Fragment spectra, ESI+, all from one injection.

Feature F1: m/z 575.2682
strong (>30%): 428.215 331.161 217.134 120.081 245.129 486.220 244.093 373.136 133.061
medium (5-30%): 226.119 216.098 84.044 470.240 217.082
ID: Best ion formula, uncertain: C23H39N6O11+. The call may need more than this one scan. Elutes at 4.1 min.
Annotated peaks: 486.220 = C20H32N5O9+ loss of C3H7NO2 | 428.215 = C18H30N5O7+ | 373.136 = C14H21N4O8+ | 331.161 = C13H23N4O6+ | 245.129 = C14H17N2O2+ | 244.093 = C9H14N3O5+ | 226.119 = C10H16N3O3+ | 217.134 = C13H17N2O+ | 217.082 = C8H13N2O5+ | 216.098 = C8H14N3O4+ | 133.061 = C4H9N2O3+ | 120.081 = C8H10N+ | 84.044 = C4H6NO+

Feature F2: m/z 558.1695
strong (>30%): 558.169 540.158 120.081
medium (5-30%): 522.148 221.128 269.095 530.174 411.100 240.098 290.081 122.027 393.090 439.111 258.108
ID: C22H32N5O8S2+; most likely C22H31N5O8S2 as [M+H]+. No structure assigned. Elutes at 4.2 min.
Annotated peaks: 558.169 = C22H32N5O8S2+ (precursor) | 540.158 = C22H30N5O7S2+ loss of H2O | 530.174 = C21H32N5O7S2+ loss of CO | 522.148 = C22H28N5O6S2+ loss of 2 H2O | 439.111 = C18H23N4O5S2+ | 240.098 = C10H14N3O4+ | 221.128 = C12H17N2O2+ | 122.027 = C3H8NO2S+ | 120.081 = C8H10N+

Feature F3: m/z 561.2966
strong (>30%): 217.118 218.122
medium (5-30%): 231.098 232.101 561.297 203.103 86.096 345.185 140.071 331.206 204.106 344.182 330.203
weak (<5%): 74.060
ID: C24H42N5O10+; most likely C24H41N5O10 as [M+H]+. No structure assigned. What was isolated is the M+1 isotope of that ion. Elutes at 4.3 min.

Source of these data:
Species: Escherichia coli
Instrument: Orbitrap Fusion Lumos
Preparation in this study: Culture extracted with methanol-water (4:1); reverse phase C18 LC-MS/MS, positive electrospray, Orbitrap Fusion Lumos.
This injection: extract: methanol-water (4:1); bile acid set: conjugated (TG); method: C18 reverse phase, positive ESI, Orbitrap Fusion Lumos; genotype: expressing Bifidobacterium bile salt hydrolase; strain: BL21(DE3); treatment: taurocholic acid and glycocholic acid; material: bacterial culture
Dataset: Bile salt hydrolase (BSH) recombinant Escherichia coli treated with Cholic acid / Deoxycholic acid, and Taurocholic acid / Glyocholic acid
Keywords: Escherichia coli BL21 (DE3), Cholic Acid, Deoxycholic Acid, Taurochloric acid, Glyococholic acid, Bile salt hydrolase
